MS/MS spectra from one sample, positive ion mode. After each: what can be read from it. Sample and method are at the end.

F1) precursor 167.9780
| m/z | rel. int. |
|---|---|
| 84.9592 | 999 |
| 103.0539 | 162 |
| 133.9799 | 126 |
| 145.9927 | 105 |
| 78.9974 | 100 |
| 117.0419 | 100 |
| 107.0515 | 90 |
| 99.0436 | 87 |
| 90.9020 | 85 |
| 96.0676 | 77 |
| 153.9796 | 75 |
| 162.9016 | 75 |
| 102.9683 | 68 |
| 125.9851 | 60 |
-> Reads as inorganic or metal-containing ion. This scan alone may not settle the call. It comes off at 1.3 min.

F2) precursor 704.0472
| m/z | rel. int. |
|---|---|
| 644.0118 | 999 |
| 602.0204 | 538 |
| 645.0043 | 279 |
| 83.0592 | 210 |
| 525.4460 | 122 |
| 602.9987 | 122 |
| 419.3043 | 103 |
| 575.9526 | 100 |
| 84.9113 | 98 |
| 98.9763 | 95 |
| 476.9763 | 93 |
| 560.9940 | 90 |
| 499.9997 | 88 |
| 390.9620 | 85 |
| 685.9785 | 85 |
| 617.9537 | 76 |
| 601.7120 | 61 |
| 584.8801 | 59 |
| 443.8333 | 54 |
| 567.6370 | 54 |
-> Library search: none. Candidate ion formulas, none certain: C18H21F3N3O23+ (score 1.00, explains 59%). Top candidate: [M+H]+ of C18H20F3N3O23. If C18H21F3N3O23+: fragments: 645.0043 C17H16F3O23+, 644.0118 C15H16F2N3O23+. It comes off at 1.8 min.

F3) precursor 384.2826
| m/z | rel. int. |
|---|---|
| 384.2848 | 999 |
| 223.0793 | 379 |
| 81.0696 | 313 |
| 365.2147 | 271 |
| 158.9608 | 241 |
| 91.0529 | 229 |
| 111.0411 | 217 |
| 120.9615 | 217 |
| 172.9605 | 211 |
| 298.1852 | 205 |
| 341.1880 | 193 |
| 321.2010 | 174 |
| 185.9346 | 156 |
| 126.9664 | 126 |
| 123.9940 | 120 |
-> Ion formula probably C22H39O5+. The selected precursor is its M+1 isotope peak. It comes off at 7.0 min.

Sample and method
Mass spectrometer: maXis
Study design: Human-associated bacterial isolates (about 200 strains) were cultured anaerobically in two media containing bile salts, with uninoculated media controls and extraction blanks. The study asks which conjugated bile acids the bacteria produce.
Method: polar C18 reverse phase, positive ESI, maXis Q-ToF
Run type: blank
Title: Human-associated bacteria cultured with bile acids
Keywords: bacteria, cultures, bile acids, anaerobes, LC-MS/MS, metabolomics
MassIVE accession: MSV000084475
